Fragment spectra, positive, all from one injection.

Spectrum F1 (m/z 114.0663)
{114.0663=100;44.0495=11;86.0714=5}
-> [M+H]+ of C4H7N3O, probably Creatinine, CN1CC(=O)NC1=N. Estimated probability 0.85. RT = 10.1 min Energy setting: 35.
Fragment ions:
114.0663 C4H8N3O+ precursor
86.0714 C3H8N3+
44.0495 C2H6N+
Possible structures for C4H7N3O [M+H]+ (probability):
Creatinine, CN1CC(=O)NC1=N 0.85
none of these 0.15

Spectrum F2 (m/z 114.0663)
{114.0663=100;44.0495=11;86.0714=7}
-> [M+H]+ of C4H7N3O, probably Creatinine, CN1CC(=O)NC1=N. A better scan would help confirm this. Estimated probability 0.80. RT = 10.2 min Energy setting: 35.
Fragment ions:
114.0663 C4H8N3O+ precursor
86.0714 C3H8N3+
44.0495 C2H6N+
Possible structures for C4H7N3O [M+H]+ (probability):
Creatinine, CN1CC(=O)NC1=N 0.80
none of these 0.20

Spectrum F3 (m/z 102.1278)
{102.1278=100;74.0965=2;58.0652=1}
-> Likely formula C6H15N ([M+H]+, ion C6H16N+). Likely class: Organonitrogen compounds. Estimated probability 0.91. RT = 10.3 min Energy setting: 35.
Fragment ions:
102.1278 C6H16N+ precursor
74.0965 C4H12N+
58.0652 C3H8N+
Possible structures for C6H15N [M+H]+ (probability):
Triethylamine, CCN(CC)CC 0.49
none of these 0.51

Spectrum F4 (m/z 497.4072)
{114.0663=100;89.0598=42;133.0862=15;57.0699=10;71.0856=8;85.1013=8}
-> Small ions: 133.0862 C6H13O3+, 114.0663 C4H8N3O+, 89.0598 C4H9O2+, 85.1013 C6H13+, 71.0856 C5H11+, 57.0699 C4H9+. Formula: undetermined. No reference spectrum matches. RT = 10.2 min Energy setting: 35.

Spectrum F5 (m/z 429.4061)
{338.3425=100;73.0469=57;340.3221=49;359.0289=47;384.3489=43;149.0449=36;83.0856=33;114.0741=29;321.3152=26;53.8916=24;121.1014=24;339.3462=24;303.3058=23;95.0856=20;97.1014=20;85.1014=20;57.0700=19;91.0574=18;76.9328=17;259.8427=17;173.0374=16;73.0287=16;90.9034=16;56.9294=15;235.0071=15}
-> The ion is C25H53N2O3+. A better scan would help confirm this. RT = 10.2 min Energy setting: 35.

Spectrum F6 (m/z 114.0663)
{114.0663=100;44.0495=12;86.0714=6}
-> [M+H]+ of C4H7N3O, probably Creatinine, CN1CC(=O)NC1=N. Estimated probability 0.85. RT = 10.2 min Energy setting: 35.
Fragment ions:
114.0663 C4H8N3O+ precursor
86.0714 C3H8N3+
44.0495 C2H6N+
Possible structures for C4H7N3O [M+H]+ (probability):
Creatinine, CN1CC(=O)NC1=N 0.85
none of these 0.15

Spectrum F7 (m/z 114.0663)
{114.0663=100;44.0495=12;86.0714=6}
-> [M+H]+ of C4H7N3O, probably Creatinine, CN1CC(=O)NC1=N. Estimated probability 0.85. RT = 10.3 min Energy setting: 35.
Fragment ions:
114.0663 C4H8N3O+ precursor
86.0714 C3H8N3+
44.0495 C2H6N+
Possible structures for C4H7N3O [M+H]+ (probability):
Creatinine, CN1CC(=O)NC1=N 0.85
none of these 0.15

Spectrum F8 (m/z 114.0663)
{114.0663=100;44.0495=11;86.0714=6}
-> [M+H]+ of C4H7N3O, probably Creatinine, CN1CC(=O)NC1=N. Estimated probability 0.85. RT = 10.2 min Energy setting: 35.
Fragment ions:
114.0663 C4H8N3O+ precursor
86.0714 C3H8N3+
44.0495 C2H6N+
Possible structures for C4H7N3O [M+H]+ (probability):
Creatinine, CN1CC(=O)NC1=N 0.85
none of these 0.15

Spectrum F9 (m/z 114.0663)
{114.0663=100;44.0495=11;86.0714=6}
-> [M+H]+ of C4H7N3O, probably Creatinine, CN1CC(=O)NC1=N. Estimated probability 0.85. RT = 10.2 min Energy setting: 35.
Fragment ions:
114.0663 C4H8N3O+ precursor
86.0714 C3H8N3+
44.0495 C2H6N+
Possible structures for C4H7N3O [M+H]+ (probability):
Creatinine, CN1CC(=O)NC1=N 0.85
none of these 0.15

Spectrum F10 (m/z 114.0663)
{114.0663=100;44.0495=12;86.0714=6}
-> [M+H]+ of C4H7N3O, probably Creatinine, CN1CC(=O)NC1=N. Estimated probability 0.85. RT = 10.3 min Energy setting: 35.
Fragment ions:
114.0663 C4H8N3O+ precursor
86.0714 C3H8N3+
44.0495 C2H6N+
Possible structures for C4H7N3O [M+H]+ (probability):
Creatinine, CN1CC(=O)NC1=N 0.85
none of these 0.15

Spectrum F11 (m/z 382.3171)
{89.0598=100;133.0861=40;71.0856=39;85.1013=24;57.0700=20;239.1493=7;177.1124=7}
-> [M+NH4]+ of C19H40O6; a weak lead is 3,6,9,12,15-Pentaoxatetracosan-1-ol, CCCCCCCCCOCCOCCOCCOCCOCCO or something close to it. Likely class: Organooxygen compounds. Estimated probability 0.51. RT = 10.1 min Energy setting: 35.
Fragment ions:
239.1493 C10H23O6+
177.1124 C8H17O4+
133.0861 C6H13O3+
89.0598 C4H9O2+
85.1013 C6H13+
71.0856 C5H11+
57.0700 C4H9+
Possible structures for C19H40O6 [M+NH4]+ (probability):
3,6,9,12,15-Pentaoxatetracosan-1-ol, CCCCCCCCCOCCOCCOCCOCCOCCO 0.37
CCC(C)CCCCCOCCOCCOCCOCCOCCO 0.07
CCCCCCC(C)COCCOCCOCCOCCOCCO 0.07
CCCC(C)CCCCOCCOCCOCCOCCOCCO 0.05
CCCCCC(C)CCOCCOCCOCCOCCOCCO 0.05
none of these 0.39

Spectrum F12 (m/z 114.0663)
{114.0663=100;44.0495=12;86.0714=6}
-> [M+H]+ of C4H7N3O, probably Creatinine, CN1CC(=O)NC1=N. Estimated probability 0.85. RT = 10.3 min Energy setting: 35.
Fragment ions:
114.0663 C4H8N3O+ precursor
86.0714 C3H8N3+
44.0495 C2H6N+
Possible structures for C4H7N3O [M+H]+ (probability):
Creatinine, CN1CC(=O)NC1=N 0.85
none of these 0.15

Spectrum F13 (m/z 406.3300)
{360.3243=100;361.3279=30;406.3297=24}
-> Best ion formula, uncertain: C23H45NNaO3+. A better scan would help confirm this. Estimated probability 0.83. RT = 10.2 min Energy setting: 35.
Fragment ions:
406.3297 C23H45NNaO3+ precursor
360.3243 C22H43NNaO+
Possible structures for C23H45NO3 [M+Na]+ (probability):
Serinolamide A, CCCCCCCCCCCCCC=CCCC(=O)N(C)C(CO)COC 0.15
11-(dodecanoylamino)undecanoic acid, CCCCCCCCCCCC(=O)NCCCCCCCCCCC(=O)O 0.03
none of these 0.82

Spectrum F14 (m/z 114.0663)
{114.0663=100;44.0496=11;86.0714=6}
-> [M+H]+ of C4H7N3O, probably Creatinine, CN1CC(=O)NC1=N. Estimated probability 0.85. RT = 10.1 min Energy setting: 35.
Fragment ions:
114.0663 C4H8N3O+ precursor
86.0714 C3H8N3+
44.0496 C2H6N+
Possible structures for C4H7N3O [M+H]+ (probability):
Creatinine, CN1CC(=O)NC1=N 0.85
none of these 0.15

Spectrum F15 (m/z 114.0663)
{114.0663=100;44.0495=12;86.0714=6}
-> [M+H]+ of C4H7N3O, probably Creatinine, CN1CC(=O)NC1=N. Estimated probability 0.85. RT = 10.1 min Energy setting: 35.
Fragment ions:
114.0663 C4H8N3O+ precursor
86.0714 C3H8N3+
44.0495 C2H6N+
Possible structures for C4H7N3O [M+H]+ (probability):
Creatinine, CN1CC(=O)NC1=N 0.85
none of these 0.15

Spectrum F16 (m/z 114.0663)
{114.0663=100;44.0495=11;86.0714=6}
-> [M+H]+ of C4H7N3O, probably Creatinine, CN1CC(=O)NC1=N. Estimated probability 0.85. RT = 10.2 min Energy setting: 35.
Fragment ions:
114.0663 C4H8N3O+ precursor
86.0714 C3H8N3+
44.0495 C2H6N+
Possible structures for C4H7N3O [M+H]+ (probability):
Creatinine, CN1CC(=O)NC1=N 0.85
none of these 0.15

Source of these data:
Instrument: Thermo Orbitrap Exploris 480
Sample: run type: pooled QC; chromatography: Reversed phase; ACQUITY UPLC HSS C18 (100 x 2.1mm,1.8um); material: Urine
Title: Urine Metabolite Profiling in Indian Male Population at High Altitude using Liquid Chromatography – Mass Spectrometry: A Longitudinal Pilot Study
